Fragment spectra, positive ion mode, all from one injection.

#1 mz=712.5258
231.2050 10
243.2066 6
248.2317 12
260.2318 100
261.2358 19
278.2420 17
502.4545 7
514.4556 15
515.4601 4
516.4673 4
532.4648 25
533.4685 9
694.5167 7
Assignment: Tentative composition C40H75NO7P+. This scan alone may not settle the call. Some main peaks are unassigned, so the spectrum may be mixed. It comes off at 572 s.

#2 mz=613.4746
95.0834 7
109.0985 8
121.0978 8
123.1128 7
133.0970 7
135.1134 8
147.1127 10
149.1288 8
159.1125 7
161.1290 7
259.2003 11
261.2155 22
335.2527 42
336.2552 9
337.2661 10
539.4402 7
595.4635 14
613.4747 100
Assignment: Mass differences fit H2O to 595.4635. Small ions: 147.1127 C6H15N2O2+, 133.0970 C5H13N2O2+. It comes off at 574 s.

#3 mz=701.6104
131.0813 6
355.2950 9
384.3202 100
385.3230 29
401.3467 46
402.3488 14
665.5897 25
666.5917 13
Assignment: Mass differences fit 2 H2O to 665.5897. Small ions: 131.0813 C5H11N2O2+. It comes off at 575 s.

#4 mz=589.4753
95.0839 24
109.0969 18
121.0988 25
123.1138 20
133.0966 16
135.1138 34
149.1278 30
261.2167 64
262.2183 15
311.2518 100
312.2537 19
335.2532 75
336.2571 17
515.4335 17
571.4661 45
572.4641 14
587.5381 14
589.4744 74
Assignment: Mass differences fit H2O to 571.4661. Small ions: 149.1278 C6H17N2O2+, 133.0966 C5H13N2O2+. It comes off at 588 s.

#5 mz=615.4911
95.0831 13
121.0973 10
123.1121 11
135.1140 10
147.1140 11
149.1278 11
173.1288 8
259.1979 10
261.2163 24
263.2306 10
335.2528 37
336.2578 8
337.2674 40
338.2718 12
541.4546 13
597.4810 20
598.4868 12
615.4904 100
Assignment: Mass differences fit H2O to 597.4810. Small ions: 149.1278 C6H17N2O2+. It comes off at 595 s.

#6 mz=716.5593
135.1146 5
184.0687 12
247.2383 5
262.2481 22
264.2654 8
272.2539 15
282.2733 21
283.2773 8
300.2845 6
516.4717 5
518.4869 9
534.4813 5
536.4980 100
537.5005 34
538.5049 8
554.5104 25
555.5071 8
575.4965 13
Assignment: Tentative composition C40H76NO9+. What was isolated is the M+2 isotope of that ion. It comes off at 605 s.

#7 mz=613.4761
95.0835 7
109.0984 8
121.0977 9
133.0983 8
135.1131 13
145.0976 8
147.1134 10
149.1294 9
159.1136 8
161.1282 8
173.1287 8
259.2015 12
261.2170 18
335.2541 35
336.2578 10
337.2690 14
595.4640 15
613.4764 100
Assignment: Mass differences fit H2O to 595.4640. It comes off at 606 s.

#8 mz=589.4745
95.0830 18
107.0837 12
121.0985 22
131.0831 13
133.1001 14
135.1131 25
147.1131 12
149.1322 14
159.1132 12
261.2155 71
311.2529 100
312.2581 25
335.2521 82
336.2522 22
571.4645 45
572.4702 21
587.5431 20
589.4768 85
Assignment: Mass differences fit H2O to 571.4645. Small ions: 149.1322 C11H17+. It comes off at 621 s.

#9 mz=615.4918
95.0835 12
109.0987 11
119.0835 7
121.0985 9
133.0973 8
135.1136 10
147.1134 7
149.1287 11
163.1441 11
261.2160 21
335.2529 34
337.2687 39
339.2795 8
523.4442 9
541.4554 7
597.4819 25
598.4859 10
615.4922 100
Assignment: Mass differences fit H2O to 597.4819. Small ions: 163.1441 C7H19N2O2+. It comes off at 626 s.

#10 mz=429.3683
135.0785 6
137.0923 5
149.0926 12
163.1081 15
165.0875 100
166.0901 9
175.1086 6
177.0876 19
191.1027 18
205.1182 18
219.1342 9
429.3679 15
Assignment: Tentative formulas, best first: C24H49N2O4+ (82% of fragment height). Top candidate: [M+H]+ of C24H48N2O4. Assuming C24H49N2O4+: assigned ions: 219.1342 C9H19N2O4+, 205.1182 C8H17N2O4+, 191.1027 C7H15N2O4+, 177.0876 C6H13N2O4+, 175.1086 C7H15N2O3+, 165.0875 C5H13N2O4+, 163.1081 C6H15N2O3+, 149.0926 C5H13N2O3+, 137.0923 C4H13N2O3+. It comes off at 631 s.

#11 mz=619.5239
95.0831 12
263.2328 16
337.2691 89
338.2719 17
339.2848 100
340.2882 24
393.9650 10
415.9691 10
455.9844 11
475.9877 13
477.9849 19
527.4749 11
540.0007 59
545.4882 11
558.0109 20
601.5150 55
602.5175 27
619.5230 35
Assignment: Mass differences fit H2O to 601.5150. It comes off at 636 s.

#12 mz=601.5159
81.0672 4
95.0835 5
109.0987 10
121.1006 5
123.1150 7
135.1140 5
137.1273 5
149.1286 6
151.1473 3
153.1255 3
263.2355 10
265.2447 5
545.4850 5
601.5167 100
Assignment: The ion is C39H69O4+. This scan alone may not settle the call. It comes off at 638 s.

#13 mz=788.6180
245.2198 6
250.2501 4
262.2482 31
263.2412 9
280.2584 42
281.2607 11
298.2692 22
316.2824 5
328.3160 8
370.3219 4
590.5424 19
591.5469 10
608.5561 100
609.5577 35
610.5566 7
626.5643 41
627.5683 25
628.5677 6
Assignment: Likely the lipid PC 36:1 (C44H86NO8P, [M+H]+). This scan alone may not settle the call. It comes off at 644 s.
Peak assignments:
  610.5566: C41H72NO2+
  626.5643: C38H77NO3P+
  627.5683: C42H75O3+

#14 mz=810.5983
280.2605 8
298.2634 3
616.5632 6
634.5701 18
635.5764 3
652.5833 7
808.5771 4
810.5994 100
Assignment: C46H85NO8P+; most likely C46H84NO8P as [M+H]+. No structure assigned. Likely class: Glycerophospholipids. This scan alone may not settle the call. It comes off at 644 s.
Peak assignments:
  652.5833: C40H78NO5+
  810.5994: precursor

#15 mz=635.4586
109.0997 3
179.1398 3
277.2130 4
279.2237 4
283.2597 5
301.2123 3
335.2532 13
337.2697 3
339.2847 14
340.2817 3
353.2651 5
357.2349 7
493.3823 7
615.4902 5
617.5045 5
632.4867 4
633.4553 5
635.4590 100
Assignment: No annotation. It comes off at 654 s.

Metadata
Source given for the study: food metagenome
MS platform: maXis
Study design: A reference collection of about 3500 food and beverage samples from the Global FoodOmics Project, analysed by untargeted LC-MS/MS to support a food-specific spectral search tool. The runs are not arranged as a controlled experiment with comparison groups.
Extract: ethanol
Material: food and beverage
Method: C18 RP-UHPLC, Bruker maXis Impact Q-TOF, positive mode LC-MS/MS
Project: Global Foodomics dataset 3500
Repository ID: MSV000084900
